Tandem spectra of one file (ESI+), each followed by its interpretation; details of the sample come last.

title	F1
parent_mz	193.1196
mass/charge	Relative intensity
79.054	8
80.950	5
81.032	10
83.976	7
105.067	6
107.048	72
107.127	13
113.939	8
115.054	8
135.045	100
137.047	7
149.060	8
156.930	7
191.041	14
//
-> Unassigned. tR 237 s.

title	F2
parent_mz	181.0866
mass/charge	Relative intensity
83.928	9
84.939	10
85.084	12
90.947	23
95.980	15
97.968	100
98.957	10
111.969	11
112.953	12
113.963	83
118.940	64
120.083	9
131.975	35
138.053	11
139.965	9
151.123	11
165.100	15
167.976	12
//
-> No confident match or formula. tR 133 s.

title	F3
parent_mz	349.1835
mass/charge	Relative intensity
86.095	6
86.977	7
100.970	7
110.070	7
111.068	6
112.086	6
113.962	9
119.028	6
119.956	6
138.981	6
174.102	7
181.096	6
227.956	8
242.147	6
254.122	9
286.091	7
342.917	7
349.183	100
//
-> Ion formula probably C18H23F2N4O+. This scan alone may not settle the call. tR 144 s.

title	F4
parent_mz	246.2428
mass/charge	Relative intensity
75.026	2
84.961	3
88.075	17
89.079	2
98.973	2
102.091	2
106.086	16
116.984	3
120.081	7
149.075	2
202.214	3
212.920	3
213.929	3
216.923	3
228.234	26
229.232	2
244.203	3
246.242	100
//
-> Composition C14H32NO2+; not identified further. This scan alone may not settle the call. tR 217 s.

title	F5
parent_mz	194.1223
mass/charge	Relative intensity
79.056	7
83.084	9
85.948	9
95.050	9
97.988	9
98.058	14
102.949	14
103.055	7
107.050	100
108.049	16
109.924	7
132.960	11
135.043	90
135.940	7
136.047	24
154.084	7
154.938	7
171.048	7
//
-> No annotation. tR 211 s.

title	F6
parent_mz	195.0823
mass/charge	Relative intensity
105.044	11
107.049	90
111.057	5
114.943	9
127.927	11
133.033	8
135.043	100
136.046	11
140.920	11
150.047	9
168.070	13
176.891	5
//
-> Losses from the precursor: HCN to 168.070. tR 215 s.

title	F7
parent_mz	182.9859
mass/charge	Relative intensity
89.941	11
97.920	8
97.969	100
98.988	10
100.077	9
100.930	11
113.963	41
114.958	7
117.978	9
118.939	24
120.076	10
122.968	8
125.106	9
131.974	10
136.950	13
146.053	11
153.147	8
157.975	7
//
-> Reads as inorganic or metal-containing ion. tR 66 s.

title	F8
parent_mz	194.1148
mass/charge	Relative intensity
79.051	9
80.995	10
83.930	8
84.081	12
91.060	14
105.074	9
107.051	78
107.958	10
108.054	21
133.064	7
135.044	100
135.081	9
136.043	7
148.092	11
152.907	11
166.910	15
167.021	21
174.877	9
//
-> Fragments with one fitting formula: 84.081 C5H10N+. tR 163 s.

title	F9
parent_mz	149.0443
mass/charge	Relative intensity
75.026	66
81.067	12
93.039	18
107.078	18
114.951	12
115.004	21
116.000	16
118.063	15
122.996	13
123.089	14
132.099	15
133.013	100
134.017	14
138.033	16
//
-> Ion formula probably C5H9O5+. Some main peaks are unassigned, so the spectrum may be mixed. tR 173 s.

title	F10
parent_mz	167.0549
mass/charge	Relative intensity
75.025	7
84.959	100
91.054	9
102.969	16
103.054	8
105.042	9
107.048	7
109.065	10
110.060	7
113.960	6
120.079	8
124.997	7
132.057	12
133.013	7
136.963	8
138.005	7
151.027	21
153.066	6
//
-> Ion formula probably C5H11O6+. This scan alone may not settle the call. Some main peaks are unassigned, so the spectrum may be mixed. tR 173 s.

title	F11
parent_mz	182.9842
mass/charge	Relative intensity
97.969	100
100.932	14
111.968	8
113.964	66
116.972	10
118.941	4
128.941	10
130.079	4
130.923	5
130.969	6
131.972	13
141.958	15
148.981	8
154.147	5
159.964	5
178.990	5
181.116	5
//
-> Reads as inorganic or metal-containing ion. tR 121 s.

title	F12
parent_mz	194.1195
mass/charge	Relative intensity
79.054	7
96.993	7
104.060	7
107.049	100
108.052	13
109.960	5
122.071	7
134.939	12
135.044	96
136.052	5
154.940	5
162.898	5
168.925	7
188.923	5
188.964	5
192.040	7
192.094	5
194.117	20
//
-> Fragments with one fitting formula: 107.049 C7H7O+. tR 101 s.

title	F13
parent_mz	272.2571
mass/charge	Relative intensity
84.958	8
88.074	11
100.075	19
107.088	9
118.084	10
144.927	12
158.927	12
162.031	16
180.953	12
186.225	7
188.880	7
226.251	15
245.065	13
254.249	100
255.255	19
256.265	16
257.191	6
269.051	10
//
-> Composition C16H34NO2+; not identified further. This scan alone may not settle the call. tR 271 s.

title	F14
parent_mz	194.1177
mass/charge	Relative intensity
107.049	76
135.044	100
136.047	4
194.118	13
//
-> Composition C11H16NO2+; not identified further. This scan alone may not settle the call. tR 132 s.
Annotated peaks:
- 194.118: precursor
- 135.044: C8H7O2+ (loss of C3H9N)
- 107.049: C7H7O+ (loss of C4H9NO)

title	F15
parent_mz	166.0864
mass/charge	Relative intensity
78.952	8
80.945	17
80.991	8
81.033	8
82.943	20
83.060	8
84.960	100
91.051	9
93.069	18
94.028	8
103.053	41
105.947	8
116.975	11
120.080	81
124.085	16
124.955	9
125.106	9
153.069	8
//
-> C9H12NO2+; most likely C9H11NO2 as [M+H]+. No structure assigned. Some main peaks are unassigned, so the spectrum may be mixed. tR 61 s.

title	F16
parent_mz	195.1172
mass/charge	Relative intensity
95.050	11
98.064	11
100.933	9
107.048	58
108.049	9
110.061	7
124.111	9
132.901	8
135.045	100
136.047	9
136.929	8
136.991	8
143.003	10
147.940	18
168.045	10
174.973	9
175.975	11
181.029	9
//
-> Unassigned. tR 75 s.

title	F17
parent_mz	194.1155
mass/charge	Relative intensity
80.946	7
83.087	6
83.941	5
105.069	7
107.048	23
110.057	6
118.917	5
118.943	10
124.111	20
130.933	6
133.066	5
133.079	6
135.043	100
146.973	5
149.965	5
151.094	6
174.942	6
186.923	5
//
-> Fragments with one fitting formula: 124.111 C8H14N+, 105.069 C8H9+. tR 91 s.

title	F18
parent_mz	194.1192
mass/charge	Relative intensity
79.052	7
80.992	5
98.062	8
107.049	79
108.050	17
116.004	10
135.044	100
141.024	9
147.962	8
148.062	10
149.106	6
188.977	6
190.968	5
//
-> Fragments with one fitting formula: 107.049 C7H7O+. tR 256 s.

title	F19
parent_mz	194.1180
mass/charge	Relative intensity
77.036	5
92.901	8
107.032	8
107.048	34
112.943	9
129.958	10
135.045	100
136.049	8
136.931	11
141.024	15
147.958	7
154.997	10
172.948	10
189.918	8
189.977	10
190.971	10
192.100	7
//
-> Composition C11H16NO2+; not identified further. tR 57 s.

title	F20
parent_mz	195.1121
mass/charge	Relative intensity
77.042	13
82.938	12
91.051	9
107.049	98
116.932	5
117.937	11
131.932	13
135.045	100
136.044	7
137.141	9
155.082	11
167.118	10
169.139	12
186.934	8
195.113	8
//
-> Composition C10H15N2O2+; not identified further. This scan alone may not settle the call. tR 247 s.

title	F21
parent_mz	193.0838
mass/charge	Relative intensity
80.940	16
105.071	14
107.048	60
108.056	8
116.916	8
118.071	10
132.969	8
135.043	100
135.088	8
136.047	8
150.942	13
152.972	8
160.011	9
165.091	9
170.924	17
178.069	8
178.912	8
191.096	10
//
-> Ion formula probably C9H14NaO3+. This scan alone may not settle the call. tR 145 s.

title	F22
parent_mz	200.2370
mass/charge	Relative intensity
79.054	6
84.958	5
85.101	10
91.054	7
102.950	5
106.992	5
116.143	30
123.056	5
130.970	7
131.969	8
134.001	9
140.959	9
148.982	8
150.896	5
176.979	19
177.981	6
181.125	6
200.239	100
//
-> Fragments with one fitting formula: 116.143 C7H18N+, 85.101 C6H13+. tR 228 s.

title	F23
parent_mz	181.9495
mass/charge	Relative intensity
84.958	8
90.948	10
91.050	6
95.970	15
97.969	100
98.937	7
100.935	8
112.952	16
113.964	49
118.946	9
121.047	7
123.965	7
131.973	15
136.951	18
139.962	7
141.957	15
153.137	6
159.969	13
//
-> Reads as inorganic or metal-containing ion. tR 96 s.

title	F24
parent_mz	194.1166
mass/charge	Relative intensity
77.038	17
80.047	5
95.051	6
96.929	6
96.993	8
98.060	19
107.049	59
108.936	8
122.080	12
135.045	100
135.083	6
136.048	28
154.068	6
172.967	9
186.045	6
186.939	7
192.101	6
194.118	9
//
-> Composition C11H16NO2+; not identified further. This scan alone may not settle the call. tR 213 s.
Annotated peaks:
- 194.118: precursor
- 135.045: C8H7O2+ (loss of C3H9N)
- 107.049: C7H7O+ (loss of C4H9NO)
- 98.060: C5H8NO+ (loss of C6H8O)
- 77.038: C6H5+ (loss of C5H11NO2)
Candidates, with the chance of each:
- (4-carboxyphenyl)methyl-trimethylazanium, C[N+](C)(C)Cc1ccc(C(=O)O)cc1 as [M]+ (0.13)
- 2-phenyl-2-(trimethylazaniumyl)acetate, C[N+](C)(C)C(C(=O)[O-])c1ccccc1 as [M+H]+ (0.03)
- C[N+](C)(C)CC(=O)c1ccc(O)cc1 as [M]+ (in silico) (0.03)
- something else (0.81)

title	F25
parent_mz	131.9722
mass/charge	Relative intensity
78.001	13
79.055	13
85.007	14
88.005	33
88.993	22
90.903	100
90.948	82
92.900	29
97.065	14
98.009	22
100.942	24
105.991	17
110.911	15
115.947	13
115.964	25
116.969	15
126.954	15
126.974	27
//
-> Not annotated. tR 277 s.

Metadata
Instrument: maXis
Study design: Human-associated bacterial isolates (about 200 strains) were cultured anaerobically in two media containing bile salts, with uninoculated media controls and extraction blanks. The study asks which conjugated bile acids the bacteria produce.
Run details: run type: blank; method: polar C18 reverse phase, positive ESI, maXis Q-ToF
Project: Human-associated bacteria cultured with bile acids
